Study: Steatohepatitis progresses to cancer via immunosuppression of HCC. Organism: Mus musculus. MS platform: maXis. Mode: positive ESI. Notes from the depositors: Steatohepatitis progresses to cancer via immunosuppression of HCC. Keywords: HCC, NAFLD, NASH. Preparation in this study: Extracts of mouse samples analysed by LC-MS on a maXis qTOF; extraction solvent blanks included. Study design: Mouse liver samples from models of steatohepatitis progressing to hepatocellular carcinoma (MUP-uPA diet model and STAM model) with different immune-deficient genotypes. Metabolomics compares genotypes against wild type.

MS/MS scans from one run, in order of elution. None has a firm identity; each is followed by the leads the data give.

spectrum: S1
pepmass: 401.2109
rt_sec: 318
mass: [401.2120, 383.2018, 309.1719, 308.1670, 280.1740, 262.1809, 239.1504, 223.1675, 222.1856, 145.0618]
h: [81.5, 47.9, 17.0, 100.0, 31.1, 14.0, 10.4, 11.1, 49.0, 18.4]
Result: C19H33N2O5S+; most likely C19H32N2O5S as [M+H]+. No structure assigned.
Peak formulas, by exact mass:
- m/z 145.0618 C5H9N2O3+
- m/z 222.1856 C14H24NO+
- m/z 239.1504 C13H21NO3+•
- m/z 262.1809 C16H24NO2+
- m/z 280.1740 C16H26NOS+
- m/z 308.1670 C17H26NO2S+ (loss of C2H7NO3)
- m/z 383.2018 C19H31N2O4S+ (loss of H2O)
- m/z 401.2120 C19H33N2O5S+ precursor

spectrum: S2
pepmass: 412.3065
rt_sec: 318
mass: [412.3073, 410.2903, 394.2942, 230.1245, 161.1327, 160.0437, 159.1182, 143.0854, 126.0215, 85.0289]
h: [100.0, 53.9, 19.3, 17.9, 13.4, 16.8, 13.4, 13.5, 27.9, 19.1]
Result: Ion formula probably C23H42NO5+.

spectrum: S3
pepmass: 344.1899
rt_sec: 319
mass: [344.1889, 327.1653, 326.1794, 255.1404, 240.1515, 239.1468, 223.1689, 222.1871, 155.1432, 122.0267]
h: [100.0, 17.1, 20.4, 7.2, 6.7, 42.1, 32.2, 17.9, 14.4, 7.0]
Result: C17H30NO4S+; most likely C17H29NO4S as [M+H]+. No structure assigned.
Peak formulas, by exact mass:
- m/z 122.0267 C3H8NO2S+
- m/z 155.1432 C10H19O+
- m/z 223.1689 C14H23O2+
- m/z 239.1468 C14H23OS+
- m/z 255.1404 C14H23O2S+ (loss of C3H7NO2)
- m/z 326.1794 C17H28NO3S+ (loss of H2O)
- m/z 344.1889 C17H30NO4S+ precursor

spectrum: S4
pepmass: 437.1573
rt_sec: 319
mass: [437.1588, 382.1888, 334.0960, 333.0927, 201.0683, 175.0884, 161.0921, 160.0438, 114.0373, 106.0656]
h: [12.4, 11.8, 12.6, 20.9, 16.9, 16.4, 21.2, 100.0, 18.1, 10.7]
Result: Fragments with one fitting formula: 106.0656 C7H8N+.

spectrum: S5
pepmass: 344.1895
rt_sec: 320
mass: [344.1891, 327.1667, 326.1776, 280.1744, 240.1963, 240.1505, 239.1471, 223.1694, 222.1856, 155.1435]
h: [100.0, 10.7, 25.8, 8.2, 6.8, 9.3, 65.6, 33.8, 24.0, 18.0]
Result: C17H30NO4S+; most likely C17H29NO4S as [M+H]+. No structure assigned.
Peak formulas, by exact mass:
- m/z 155.1435 C10H19O+
- m/z 222.1856 C14H24NO+
- m/z 223.1694 C14H23O2+
- m/z 239.1471 C14H23OS+
- m/z 240.1963 C14H26NO2+
- m/z 280.1744 C16H26NOS+ (loss of CH2O2 + H2O)
- m/z 326.1776 C17H28NO3S+ (loss of H2O)
- m/z 344.1891 C17H30NO4S+ precursor

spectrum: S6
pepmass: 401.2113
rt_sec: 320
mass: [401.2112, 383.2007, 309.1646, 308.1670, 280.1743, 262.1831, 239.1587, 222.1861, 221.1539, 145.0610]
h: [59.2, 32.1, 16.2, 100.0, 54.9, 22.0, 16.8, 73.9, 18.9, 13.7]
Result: C19H33N2O5S+; most likely C19H32N2O5S as [M+H]+. No structure assigned.
Peak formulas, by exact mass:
- m/z 145.0610 C5H9N2O3+
- m/z 221.1539 C14H21O2+
- m/z 222.1861 C14H24NO+
- m/z 239.1587 C13H23N2S+
- m/z 262.1831 C13H28NO2S+
- m/z 280.1743 C16H26NOS+
- m/z 308.1670 C17H26NO2S+ (loss of C2H7NO3)
- m/z 309.1646 C16H25N2O2S+ (loss of C3H8O3)
- m/z 383.2007 C19H31N2O4S+ (loss of H2O)
- m/z 401.2112 C19H33N2O5S+ precursor

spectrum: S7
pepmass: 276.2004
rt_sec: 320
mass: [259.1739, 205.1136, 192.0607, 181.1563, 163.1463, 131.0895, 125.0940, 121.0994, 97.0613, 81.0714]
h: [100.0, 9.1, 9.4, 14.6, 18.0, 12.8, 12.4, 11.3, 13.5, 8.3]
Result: Candidate ion formulas, none certain: C14H30NO2S+ 0.08. Losses from the precursor: NH3 to 259.1739.

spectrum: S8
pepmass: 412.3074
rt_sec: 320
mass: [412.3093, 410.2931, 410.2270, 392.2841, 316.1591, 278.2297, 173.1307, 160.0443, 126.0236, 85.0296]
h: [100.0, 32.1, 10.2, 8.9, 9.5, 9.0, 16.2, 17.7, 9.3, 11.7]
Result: Ion formula probably C23H42NO5+. This scan alone may not settle the call.

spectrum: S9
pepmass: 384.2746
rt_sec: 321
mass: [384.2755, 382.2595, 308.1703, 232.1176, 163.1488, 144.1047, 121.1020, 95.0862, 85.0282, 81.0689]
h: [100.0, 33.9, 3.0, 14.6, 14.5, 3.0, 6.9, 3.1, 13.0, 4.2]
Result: Composition C21H38NO5+; not identified further.
Peak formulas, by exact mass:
- m/z 81.0689 C6H9+
- m/z 85.0282 C4H5O2+
- m/z 95.0862 C7H11+
- m/z 121.1020 C9H13+
- m/z 163.1488 C12H19+
- m/z 232.1176 C10H18NO5+
- m/z 384.2755 C21H38NO5+ precursor

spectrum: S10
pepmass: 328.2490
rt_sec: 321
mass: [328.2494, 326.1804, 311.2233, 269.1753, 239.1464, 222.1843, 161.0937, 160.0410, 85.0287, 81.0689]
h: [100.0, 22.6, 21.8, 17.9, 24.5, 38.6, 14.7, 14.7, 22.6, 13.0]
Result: Ion formula probably C18H34NO4+.

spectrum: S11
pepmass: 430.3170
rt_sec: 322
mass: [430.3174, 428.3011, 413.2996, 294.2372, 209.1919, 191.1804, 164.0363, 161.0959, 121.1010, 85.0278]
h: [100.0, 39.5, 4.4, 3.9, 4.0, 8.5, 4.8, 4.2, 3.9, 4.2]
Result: Ion formula probably C23H44NO6+. This scan alone may not settle the call.

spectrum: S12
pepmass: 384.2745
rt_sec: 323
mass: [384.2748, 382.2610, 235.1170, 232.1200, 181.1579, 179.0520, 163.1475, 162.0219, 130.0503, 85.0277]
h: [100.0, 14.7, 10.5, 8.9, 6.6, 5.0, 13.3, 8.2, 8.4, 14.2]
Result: Composition C21H38NO5+; not identified further.

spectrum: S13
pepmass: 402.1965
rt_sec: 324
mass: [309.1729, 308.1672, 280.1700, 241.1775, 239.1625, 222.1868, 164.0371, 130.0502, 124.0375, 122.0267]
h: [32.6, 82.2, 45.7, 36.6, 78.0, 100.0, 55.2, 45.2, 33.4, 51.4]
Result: Fragments with one fitting formula: 130.0502 C5H8NO3+.

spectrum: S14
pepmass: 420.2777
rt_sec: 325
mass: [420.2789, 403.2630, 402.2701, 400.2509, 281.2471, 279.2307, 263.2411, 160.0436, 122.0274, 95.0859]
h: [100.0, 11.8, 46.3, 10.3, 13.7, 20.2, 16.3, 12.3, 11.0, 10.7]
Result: Ion formula probably C21H42NO5S+.
Peak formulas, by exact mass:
- m/z 95.0859 C7H11+
- m/z 122.0274 C3H8NO2S+
- m/z 160.0436 C6H10NO2S+
- m/z 279.2307 C18H31O2+
- m/z 281.2471 C18H33O2+
- m/z 402.2701 C21H40NO4S+ (loss of H2O)
- m/z 420.2789 C21H42NO5S+ precursor

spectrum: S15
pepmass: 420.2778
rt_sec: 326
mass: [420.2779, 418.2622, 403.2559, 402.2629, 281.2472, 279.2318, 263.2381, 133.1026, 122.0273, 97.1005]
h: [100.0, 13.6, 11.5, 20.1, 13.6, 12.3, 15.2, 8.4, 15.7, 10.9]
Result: Ion formula probably C21H42NO5S+.
Peak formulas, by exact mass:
- m/z 97.1005 C7H13+
- m/z 122.0273 C3H8NO2S+
- m/z 263.2381 C18H31O+
- m/z 279.2318 C18H31O2+
- m/z 281.2472 C18H33O2+
- m/z 420.2779 C21H42NO5S+ precursor

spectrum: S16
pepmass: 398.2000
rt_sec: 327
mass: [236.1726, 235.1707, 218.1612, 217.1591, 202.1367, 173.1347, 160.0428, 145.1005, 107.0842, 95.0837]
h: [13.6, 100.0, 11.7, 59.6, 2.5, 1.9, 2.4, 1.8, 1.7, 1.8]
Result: Ion formula probably C20H32NO5S+.
Peak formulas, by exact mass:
- m/z 217.1591 C15H21O+
- m/z 235.1707 C15H23O2+

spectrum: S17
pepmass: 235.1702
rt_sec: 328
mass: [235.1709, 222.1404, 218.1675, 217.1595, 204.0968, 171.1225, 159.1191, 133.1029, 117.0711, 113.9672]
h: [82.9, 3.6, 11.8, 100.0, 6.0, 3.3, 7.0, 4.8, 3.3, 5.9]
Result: C15H23O2+; most likely C15H22O2 as [M+H]+. No structure assigned.
Peak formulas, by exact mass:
- m/z 217.1595 C15H21O+ (loss of H2O)
- m/z 218.1675 C15H22O+•
- m/z 235.1709 C15H23O2+ precursor

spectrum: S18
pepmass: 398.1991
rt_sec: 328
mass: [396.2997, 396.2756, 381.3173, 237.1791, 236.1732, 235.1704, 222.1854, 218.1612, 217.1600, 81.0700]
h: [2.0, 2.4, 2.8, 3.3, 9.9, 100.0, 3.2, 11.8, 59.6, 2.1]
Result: Ion formula probably C20H32NO5S+.
Peak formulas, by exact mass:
- m/z 217.1600 C15H21O+
- m/z 235.1704 C15H23O2+

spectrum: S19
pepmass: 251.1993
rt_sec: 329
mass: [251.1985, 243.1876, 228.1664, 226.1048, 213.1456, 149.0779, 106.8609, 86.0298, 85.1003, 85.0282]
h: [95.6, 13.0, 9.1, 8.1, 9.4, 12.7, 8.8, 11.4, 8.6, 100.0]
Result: Fragments with one fitting formula: 85.1003 C6H13+, 85.0282 C4H5O2+.

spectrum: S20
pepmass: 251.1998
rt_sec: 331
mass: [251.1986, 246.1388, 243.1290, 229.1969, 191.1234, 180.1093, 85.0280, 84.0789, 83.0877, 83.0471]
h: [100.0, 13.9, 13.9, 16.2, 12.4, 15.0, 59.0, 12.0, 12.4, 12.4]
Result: Fragments with one fitting formula: 85.0280 C4H5O2+.

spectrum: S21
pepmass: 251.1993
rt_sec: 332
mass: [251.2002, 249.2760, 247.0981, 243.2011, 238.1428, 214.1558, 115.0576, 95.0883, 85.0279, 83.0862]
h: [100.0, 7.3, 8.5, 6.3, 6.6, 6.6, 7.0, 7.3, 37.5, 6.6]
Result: Fragments with one fitting formula: 85.0279 C4H5O2+, 83.0862 C6H11+.

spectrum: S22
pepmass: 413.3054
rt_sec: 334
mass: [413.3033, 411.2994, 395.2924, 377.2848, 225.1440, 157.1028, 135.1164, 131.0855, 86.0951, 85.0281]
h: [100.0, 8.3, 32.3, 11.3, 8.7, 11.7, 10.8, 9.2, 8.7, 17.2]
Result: Losses from the precursor: 2 H2O to 377.2848. Fragments with one fitting formula: 135.1164 C10H15+, 131.0855 C10H11+, 85.0281 C4H5O2+.

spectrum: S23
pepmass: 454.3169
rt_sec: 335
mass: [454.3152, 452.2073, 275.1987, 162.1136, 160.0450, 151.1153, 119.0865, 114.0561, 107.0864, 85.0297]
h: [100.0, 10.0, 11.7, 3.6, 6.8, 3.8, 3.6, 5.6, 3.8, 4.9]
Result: Ion formula probably C25H44NO6+.

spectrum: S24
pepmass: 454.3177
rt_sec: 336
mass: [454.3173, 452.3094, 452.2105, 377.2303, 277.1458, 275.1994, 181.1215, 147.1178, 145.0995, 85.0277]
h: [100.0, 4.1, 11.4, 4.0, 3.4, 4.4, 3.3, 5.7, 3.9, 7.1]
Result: Fragments with one fitting formula: 147.1178 C11H15+.

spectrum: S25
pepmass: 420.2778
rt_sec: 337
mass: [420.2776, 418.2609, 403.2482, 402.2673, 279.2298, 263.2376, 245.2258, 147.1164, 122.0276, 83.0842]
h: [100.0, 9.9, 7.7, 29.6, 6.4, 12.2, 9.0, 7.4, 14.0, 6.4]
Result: C21H42NO5S+; most likely C21H41NO5S as [M+H]+. No structure assigned.
Peak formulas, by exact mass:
- m/z 122.0276 C3H8NO2S+
- m/z 147.1164 C11H15+
- m/z 245.2258 C18H29+
- m/z 263.2376 C18H31O+
- m/z 402.2673 C21H40NO4S+ (loss of H2O)
- m/z 420.2776 C21H42NO5S+ precursor

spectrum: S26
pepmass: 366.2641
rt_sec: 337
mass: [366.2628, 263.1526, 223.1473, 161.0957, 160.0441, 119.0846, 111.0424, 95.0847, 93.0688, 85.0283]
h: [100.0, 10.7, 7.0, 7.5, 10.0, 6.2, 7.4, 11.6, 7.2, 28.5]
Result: Composition C21H36NO4+; not identified further.

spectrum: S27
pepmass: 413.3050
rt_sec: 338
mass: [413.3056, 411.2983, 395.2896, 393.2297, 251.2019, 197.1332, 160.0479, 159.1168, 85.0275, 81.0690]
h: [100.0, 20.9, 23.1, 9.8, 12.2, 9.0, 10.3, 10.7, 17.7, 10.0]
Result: Fragments with one fitting formula: 159.1168 C12H15+.

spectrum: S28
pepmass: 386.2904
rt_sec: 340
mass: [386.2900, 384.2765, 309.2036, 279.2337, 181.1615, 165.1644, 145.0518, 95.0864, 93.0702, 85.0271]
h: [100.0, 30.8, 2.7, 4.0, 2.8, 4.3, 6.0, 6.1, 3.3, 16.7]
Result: Ion formula probably C21H40NO5+.

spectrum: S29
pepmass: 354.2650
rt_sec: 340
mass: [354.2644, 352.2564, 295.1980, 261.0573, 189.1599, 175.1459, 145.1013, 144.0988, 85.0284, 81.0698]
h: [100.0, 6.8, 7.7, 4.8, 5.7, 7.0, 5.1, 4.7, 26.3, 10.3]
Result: Ion formula probably C20H36NO4+.

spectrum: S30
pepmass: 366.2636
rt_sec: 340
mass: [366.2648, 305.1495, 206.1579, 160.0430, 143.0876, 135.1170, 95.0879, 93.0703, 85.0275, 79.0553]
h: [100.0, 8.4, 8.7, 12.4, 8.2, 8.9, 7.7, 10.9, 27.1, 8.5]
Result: Ion formula probably C21H36NO4+.

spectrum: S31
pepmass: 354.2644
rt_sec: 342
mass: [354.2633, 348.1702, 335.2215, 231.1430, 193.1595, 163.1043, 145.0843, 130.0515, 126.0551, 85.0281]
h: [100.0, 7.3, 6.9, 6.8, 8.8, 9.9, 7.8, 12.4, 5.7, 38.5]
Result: Ion formula probably C20H36NO4+.

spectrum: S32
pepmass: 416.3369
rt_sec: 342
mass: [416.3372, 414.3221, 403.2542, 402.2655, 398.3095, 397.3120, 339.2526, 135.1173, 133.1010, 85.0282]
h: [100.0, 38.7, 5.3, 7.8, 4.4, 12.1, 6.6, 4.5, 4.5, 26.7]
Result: Ion formula probably C23H46NO5+.

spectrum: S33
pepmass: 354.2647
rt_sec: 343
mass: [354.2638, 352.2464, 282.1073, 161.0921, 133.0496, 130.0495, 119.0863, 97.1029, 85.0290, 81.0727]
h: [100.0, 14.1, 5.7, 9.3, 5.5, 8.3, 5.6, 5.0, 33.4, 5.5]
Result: Ion formula probably C20H36NO4+.

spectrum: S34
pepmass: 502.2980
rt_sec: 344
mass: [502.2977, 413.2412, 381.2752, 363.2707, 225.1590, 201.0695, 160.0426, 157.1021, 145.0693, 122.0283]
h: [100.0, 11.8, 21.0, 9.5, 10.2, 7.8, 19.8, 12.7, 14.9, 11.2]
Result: Fragments with one fitting formula: 157.1021 C12H13+.
